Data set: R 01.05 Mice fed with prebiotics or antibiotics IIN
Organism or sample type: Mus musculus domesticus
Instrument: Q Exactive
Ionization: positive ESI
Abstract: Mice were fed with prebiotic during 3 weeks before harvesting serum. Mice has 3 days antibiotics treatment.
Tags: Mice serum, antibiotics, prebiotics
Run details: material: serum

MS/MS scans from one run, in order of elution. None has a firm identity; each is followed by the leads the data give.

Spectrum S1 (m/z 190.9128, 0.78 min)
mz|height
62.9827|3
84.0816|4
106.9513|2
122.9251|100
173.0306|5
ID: Probably not a sample metabolite as such: salt cluster ion, C2H2O4NaK2+. Estimated probability 0.97.

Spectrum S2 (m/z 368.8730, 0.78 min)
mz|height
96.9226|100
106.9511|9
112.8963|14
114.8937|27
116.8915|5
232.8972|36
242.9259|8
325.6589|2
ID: Reads as inorganic or metal-containing ion. Estimated probability 0.80.

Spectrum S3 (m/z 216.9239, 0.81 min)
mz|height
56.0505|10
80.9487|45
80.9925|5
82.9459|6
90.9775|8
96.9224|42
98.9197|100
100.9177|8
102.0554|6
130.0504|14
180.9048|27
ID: Reads as inorganic or metal-containing ion. Estimated probability 0.65.

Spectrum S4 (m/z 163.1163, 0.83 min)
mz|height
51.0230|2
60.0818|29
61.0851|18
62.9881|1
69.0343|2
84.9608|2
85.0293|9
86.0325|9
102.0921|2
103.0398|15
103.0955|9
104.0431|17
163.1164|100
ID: The ion is C7H16NO3+. The selected precursor is its M+1 isotope peak.

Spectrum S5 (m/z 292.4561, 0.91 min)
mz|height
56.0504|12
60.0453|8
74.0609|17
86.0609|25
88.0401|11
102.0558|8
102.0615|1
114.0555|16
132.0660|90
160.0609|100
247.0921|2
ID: Formula: undetermined. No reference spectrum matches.

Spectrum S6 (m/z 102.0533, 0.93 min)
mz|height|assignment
56.0505|73|C3H6N+ (loss of CH2O2)
56.9657|16|
57.0344|21|C3H5O+ (loss of CH3NO)
58.0662|6|C3H8N+ (loss of CO2)
60.0452|8|C2H6NO+ (loss of C2H2O)
68.0888|5|
74.0609|14|C3H8NO+ (loss of CO)
84.0452|7|C4H6NO+ (loss of H2O)
85.0293|100|C4H5O2+ (loss of NH3)
102.0555|24|C4H8NO2+ precursor
ID: C4H8NO2+; most likely C4H7NO2 as [M+H]+. No structure assigned. Estimated probability 0.83.
Structure candidates for C4H7NO2 [M+H]+, most likely first: Acetoacetamide, CC(=O)CC(N)=O, p=14%; 3-amino-3-methyloxetan-2-one, CC1(N)COC1=O, p=4%; 4-amino-2-hydroxybut-2-enal, NCC=C(O)C=O, p=4%; other, p=78%

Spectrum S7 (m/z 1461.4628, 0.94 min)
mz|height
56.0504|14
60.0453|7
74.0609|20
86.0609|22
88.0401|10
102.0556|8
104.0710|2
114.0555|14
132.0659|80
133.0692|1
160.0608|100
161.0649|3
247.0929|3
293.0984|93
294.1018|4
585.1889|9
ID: Formula: undetermined. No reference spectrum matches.

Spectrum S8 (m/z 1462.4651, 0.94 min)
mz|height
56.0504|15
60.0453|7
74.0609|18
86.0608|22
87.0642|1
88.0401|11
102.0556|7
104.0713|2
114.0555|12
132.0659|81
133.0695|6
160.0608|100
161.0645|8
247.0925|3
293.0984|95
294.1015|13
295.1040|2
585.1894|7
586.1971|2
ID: Formula: undetermined. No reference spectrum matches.

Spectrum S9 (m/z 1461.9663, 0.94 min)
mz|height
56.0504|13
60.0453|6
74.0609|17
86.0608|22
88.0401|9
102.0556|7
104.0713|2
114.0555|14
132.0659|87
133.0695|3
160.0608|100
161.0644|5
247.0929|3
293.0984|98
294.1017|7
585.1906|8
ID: Formula: undetermined. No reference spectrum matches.

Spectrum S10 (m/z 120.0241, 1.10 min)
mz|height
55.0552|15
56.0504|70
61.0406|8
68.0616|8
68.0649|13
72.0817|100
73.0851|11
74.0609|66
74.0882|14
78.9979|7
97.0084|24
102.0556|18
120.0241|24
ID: Formula: undetermined. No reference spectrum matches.

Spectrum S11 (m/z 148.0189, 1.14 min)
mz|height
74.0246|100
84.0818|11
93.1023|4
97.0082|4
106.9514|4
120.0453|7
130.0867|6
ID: Formula: undetermined. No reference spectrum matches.

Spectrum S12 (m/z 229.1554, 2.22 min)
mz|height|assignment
57.0709|4|C4H9+
58.0661|5|C3H8N+
60.0817|7|C3H10N+
64.9347|3|
67.0549|5|C5H7+
70.0661|32|C4H8N+
114.0554|4|C5H8NO2+
142.0869|21|C7H12NO2+ (loss of C4H9NO)
229.1553|100|C11H21N2O3+ precursor
ID: Tentatively Tmap, CC(C(=O)N1CCCC1C(=O)[O-])[N+](C)(C)C or a related isomer (C11H21N2O3, [M]+). Class: Carboxylic acids and derivatives. Estimated probability 0.51.
Structure candidates for C11H20N2O3 [M]+, most likely first: Tmap, CC(C(=O)N1CCCC1C(=O)[O-])[N+](C)(C)C, p=40%; other, p=60%

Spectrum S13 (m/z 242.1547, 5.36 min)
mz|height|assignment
214.1231|19|C14H16NO+ (loss of C2H4)
230.0705|5|
242.1547|100|C16H20NO+ precursor
ID: The ion is C16H20NO+. This scan alone may not settle the call. Estimated probability 0.91.

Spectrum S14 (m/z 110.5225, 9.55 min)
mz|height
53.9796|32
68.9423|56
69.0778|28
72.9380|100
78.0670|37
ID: Reads as inorganic or metal-containing ion. Estimated probability 0.65.

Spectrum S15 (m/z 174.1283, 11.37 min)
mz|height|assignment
58.0662|2|C3H8N+
88.0220|2|
90.9211|2|
118.0656|11|C8H8N+ (loss of C4H8)
129.8389|2|
132.0814|16|C9H10N+ (loss of C3H6)
145.0887|4|C10H11N+•
146.1003|2|
148.1182|2|
158.0960|3|
159.1049|4|C11H13N+•
168.9168|2|
174.1282|100|C12H16N+ precursor
ID: Likely 2,2,4-Trimethyl-1,2-dihydroquinoline, CC1=CC(C)(C)Nc2ccccc21 (C12H15N, [M+H]+). Class: Quinolines and derivatives. This scan alone may not settle the call. Estimated probability 0.82.
Structure candidates for C12H15N [M+H]+, most likely first: 2,2,4-Trimethyl-1,2-dihydroquinoline, CC1=CC(C)(C)Nc2ccccc21, p=82%; other, p=18%

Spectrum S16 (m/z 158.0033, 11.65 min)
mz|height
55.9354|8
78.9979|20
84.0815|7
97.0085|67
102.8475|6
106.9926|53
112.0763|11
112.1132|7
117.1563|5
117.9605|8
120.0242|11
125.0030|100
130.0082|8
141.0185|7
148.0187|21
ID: Formula: undetermined. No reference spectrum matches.
